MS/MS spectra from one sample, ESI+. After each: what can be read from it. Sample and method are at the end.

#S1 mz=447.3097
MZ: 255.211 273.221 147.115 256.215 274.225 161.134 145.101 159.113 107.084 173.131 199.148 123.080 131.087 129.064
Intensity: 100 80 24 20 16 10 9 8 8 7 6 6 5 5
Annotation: Fragments with one fitting formula: 159.113 C7H15N2O2+, 145.101 C11H13+. Formula: undetermined. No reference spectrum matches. Elutes at 7.3 min.

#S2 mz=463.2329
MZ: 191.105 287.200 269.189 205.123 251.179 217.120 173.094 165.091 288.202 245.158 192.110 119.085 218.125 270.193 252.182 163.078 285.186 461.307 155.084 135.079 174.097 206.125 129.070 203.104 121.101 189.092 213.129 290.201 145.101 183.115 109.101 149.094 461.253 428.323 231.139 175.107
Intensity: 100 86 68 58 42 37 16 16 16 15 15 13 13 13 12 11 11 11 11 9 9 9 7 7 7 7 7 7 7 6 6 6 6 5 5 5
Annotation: Neutral losses: C6H8O6 to 287.200. Fragments with one fitting formula: 165.091 C10H13O2+, 145.101 C11H13+, 129.070 C10H9+, 121.101 C9H13+, 109.101 C8H13+. Formula: undetermined. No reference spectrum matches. Elutes at 6.3 min.

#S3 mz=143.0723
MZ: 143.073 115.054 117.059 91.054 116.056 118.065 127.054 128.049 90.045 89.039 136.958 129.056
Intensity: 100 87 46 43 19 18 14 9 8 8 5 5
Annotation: Fragments with one fitting formula: 128.049 C9H6N+, 127.054 C10H7+, 115.054 C9H7+, 89.039 C7H5+. Formula: undetermined. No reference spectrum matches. Elutes at 1.0 min.

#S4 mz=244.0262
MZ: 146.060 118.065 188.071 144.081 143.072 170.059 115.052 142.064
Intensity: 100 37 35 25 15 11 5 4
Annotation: Fragments with one fitting formula: 118.065 C8H8N+. Formula: undetermined. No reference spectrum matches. Elutes at 1.4 min.

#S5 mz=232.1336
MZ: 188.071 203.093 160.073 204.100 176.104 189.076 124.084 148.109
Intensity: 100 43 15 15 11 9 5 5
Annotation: Tentatively 7-Diethylamino-4-methylcoumarin, CCN(CC)c1ccc2c(C)cc(=O)oc2c1 (C14H17NO2, [M+H]+). The call may need more than this one scan. (p = 0.54). Elutes at 6.0 min.
Candidates for C14H17NO2 [M+H]+, with the chance of each: 7-Diethylamino-4-methylcoumarin, CCN(CC)c1ccc2c(C)cc(=O)oc2c1, p=54%; not listed, p=46%
Assigned peaks: 188.071 C11H10NO2+ (C3H8 lost)

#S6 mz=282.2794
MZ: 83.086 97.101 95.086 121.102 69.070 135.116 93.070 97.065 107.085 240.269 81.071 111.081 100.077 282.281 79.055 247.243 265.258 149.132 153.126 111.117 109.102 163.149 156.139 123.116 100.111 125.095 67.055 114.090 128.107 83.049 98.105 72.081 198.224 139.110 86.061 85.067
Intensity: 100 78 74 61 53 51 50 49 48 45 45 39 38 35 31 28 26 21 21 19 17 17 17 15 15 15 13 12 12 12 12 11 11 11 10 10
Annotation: Ion C18H36NO+, likely [M+H]+ of C18H35NO; structure open. Class: Fatty Acyls. (p = 0.88). Elutes at 8.5 min.
Assigned peaks: 69.070 C5H9+; 72.081 C4H10N+; 79.055 C6H7+; 83.049 C5H7O+; 83.086 C6H11+; 93.070 C7H9+; 95.086 C7H11+; 97.065 C6H9O+; 97.101 C7H13+; 100.077 C5H10NO+; 100.111 C6H14N+; 107.085 C8H11+; 109.102 C8H13+; 111.081 C7H11O+; 111.117 C8H15+; 121.102 C9H13+; 125.095 C8H13O+; 128.107 C7H14NO+; 135.116 C10H15+; 149.132 C11H17+; 156.139 C9H18NO+; 240.269 C16H34N+ (C2H2O lost); 247.243 C18H31+ (H2O + NH3 lost); 282.281 precursor

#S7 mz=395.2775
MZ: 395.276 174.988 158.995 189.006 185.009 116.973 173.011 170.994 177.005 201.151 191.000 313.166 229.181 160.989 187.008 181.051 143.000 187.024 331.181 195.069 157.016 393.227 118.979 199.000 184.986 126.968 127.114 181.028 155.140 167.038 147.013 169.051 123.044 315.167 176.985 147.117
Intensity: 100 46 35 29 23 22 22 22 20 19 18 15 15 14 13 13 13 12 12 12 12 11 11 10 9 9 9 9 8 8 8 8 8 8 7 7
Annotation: Fragments with one fitting formula: 147.117 C11H15+, 123.044 C7H7O2+. Formula: undetermined. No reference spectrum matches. Elutes at 8.9 min.

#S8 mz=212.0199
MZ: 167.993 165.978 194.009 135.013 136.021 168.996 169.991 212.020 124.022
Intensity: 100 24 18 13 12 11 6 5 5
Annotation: Likely 2-(1,3-benzothiazol-2-ylsulfanyl)ethanol, OCCSc1nc2ccccc2s1 (C9H9NOS2, [M+H]+). Class: Benzothiazoles. (p = 0.73). Elutes at 4.8 min.
Candidates for C9H9NOS2 [M+H]+, with the chance of each: 2-(1,3-benzothiazol-2-ylsulfanyl)ethanol, OCCSc1nc2ccccc2s1, p=73%; 1-(1,3-benzothiazol-2-ylsulfanyl)ethanol, CC(O)Sc1nc2ccccc2s1, p=3%; 2-(2,1-benzothiazol-3-ylsulfanyl)ethanol, OCCSc1snc2ccccc12, p=3%; not listed, p=21%
Assigned peaks: 124.022 C6H6NS+ (C3H4OS lost); 135.013 C7H5NS+•; 136.021 C7H6NS+ (*c1nc2ccccc2s1); 165.978 C7H4NS2+ (C2H6O lost); 167.993 C7H6NS2+ (C2H4O lost); 194.009 C9H8NS2+ (H2O lost); 212.020 precursor

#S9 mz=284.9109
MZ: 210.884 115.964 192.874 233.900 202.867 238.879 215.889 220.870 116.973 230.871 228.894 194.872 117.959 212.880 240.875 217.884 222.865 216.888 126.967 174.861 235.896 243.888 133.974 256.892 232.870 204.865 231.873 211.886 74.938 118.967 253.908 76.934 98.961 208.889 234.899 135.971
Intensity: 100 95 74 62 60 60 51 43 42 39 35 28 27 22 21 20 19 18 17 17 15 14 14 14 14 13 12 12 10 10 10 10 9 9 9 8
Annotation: Likely inorganic or metal-containing ion. (p = 0.80). Elutes at 11.3 min.

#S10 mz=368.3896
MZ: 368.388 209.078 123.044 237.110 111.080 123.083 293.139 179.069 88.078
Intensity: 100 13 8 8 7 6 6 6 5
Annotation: Best ion formula, uncertain: C24H50NO+. This scan alone may not settle the call. Elutes at 10.9 min.

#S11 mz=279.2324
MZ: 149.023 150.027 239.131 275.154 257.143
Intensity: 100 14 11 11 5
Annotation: Best ion formula, uncertain: C18H31O2+. The call may need more than this one scan. Much of the strong signal is not assigned to this ion. Elutes at 7.4 min.

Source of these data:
Organism or sample type: Homo sapiens
MS platform: maXis
Preparation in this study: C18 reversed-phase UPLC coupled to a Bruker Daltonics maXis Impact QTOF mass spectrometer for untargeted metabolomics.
Method: C18 RP-UPLC, Bruker maXis Impact
Dataset: ONR Fecal match - ONR Plasma match
